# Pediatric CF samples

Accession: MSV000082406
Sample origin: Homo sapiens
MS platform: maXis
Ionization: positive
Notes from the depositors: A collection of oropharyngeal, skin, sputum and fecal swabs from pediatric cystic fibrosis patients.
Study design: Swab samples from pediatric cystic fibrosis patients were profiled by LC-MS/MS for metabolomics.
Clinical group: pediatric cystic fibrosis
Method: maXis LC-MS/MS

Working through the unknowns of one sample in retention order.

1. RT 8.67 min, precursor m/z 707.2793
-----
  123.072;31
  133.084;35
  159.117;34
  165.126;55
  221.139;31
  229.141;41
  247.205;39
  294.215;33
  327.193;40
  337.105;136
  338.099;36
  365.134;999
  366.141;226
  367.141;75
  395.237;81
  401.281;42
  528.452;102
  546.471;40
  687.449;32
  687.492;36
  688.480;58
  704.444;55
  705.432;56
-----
Tentative composition C40H44NaO10+. This ion alone may not settle the call.
Peaks:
- m/z 165.126 C11H17O+
- m/z 229.141 C10H22NaO4+
- m/z 365.134 C20H22NaO5+

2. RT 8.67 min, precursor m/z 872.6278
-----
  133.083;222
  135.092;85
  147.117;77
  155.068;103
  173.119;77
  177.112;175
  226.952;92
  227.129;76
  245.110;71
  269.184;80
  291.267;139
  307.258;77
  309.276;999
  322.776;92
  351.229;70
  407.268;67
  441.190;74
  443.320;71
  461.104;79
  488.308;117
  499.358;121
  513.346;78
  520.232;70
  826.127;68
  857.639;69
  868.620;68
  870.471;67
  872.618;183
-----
C44H90NO15+; most likely C44H86O15 as [M+NH4]+. No structure assigned. This scan alone may not settle the call.
Peaks:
- m/z 147.117 C11H15+
- m/z 177.112 C8H17O4+
- m/z 291.267 C20H35O+
- m/z 309.276 C20H37O2+
- m/z 351.229 C24H31O2+
- m/z 872.618 precursor
Chance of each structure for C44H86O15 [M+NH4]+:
- CCCCCCCCC=CCCCCCCCC(=O)OCCOCCOCCOCCOCCOCCOCCOCCOCCOCCOCCOCCOCCO (in silico), p=0.14
- none of these, p=0.86

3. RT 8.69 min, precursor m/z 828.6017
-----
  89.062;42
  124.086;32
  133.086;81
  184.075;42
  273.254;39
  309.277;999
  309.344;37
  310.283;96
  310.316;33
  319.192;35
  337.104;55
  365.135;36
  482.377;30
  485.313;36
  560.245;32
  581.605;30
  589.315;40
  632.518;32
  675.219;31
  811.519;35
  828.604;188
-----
[M+NH4]+ of C42H82O14; a weak lead is CCCCCCCCC=CCCCCCCCC(=O)OCCOCCOCCOCCOCCOCCOCCOCCOCCOCCOCCOCCO or something close to it. This scan alone may not settle the call.
Peaks:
- m/z 133.086 C6H13O3+
- m/z 184.075 C12H10NO+
- m/z 309.277 C20H37O2+
- m/z 828.604 precursor
Chance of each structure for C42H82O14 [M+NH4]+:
- CCCCCCCCC=CCCCCCCCC(=O)OCCOCCOCCOCCOCCOCCOCCOCCOCCOCCOCCOCCO, p=0.52
- CCCCCCCCC=CCCCCCCCC(=O)C(O)COCCOCCOCCOCCOCCOCCOCCOCCOCCOCCOCCO, p=0.04
- none of these, p=0.44

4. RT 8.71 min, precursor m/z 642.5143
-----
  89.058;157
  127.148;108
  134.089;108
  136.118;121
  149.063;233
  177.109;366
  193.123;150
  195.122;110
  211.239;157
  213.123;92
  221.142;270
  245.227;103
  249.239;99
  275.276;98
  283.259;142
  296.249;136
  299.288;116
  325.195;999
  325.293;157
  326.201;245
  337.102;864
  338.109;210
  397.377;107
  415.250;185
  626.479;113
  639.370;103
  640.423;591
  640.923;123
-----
Composition C33H72NO10+; not identified further. This scan alone may not settle the call.

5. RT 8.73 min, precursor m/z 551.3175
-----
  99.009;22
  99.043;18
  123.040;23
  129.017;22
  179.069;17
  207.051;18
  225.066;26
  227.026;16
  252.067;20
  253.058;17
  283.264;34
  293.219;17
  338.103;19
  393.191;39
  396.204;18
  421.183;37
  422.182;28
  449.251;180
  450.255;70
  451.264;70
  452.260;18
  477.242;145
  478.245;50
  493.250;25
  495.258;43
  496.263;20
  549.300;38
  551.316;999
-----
C28H48NaO9+; most likely C28H48O9 as [M+Na]+. No structure assigned. This ion alone may not settle the call.
Peaks:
- m/z 99.043 C5H7O2+
- m/z 129.017 C5H5O4+
- m/z 179.069 C10H11O3+
- m/z 283.264 C18H35O2+
- m/z 421.183 C20H30NaO8+ (loss of C8H18O)
- m/z 451.264 C23H40NaO7+ (loss of C5H8O2)
- m/z 477.242 C24H38NaO8+ (loss of C4H10O)
- m/z 551.316 precursor

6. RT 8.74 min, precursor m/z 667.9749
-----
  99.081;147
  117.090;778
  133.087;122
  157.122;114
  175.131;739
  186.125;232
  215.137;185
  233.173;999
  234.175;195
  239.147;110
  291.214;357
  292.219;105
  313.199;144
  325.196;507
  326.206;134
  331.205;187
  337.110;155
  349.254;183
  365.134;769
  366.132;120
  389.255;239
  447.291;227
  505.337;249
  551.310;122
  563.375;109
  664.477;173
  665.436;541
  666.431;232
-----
Fragments with one fitting formula: 157.122 C9H17O2+, 99.081 C6H11O+.

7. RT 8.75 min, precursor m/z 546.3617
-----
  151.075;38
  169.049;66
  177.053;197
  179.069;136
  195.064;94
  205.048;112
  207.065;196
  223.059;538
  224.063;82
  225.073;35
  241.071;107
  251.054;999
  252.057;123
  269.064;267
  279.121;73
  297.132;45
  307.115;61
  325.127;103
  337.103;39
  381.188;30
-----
C28H52NO9+; most likely C28H48O9 as [M+NH4]+. No structure assigned.
Peaks:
- m/z 169.049 C8H9O4+
- m/z 177.053 C10H9O3+
- m/z 179.069 C10H11O3+
- m/z 195.064 C10H11O4+
- m/z 205.048 C11H9O4+
- m/z 207.065 C11H11O4+
- m/z 223.059 C11H11O5+
- m/z 241.071 C11H13O6+
- m/z 251.054 C12H11O6+
- m/z 269.064 C12H13O7+
- m/z 279.121 C15H19O5+
- m/z 297.132 C15H21O6+

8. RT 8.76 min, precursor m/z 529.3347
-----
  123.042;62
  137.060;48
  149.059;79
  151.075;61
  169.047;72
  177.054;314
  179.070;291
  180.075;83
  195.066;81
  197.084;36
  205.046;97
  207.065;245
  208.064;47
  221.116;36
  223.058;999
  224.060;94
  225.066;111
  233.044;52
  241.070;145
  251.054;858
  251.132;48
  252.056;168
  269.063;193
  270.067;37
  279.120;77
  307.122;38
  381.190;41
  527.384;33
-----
Tentative composition C28H49O9+. This ion alone may not settle the call.
Peaks:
- m/z 137.060 C8H9O2+
- m/z 149.059 C9H9O2+
- m/z 151.075 C9H11O2+
- m/z 177.054 C10H9O3+
- m/z 179.070 C10H11O3+
- m/z 207.065 C11H11O4+
- m/z 223.058 C11H11O5+
- m/z 233.044 C12H9O5+
- m/z 241.070 C11H13O6+
- m/z 251.054 C12H11O6+
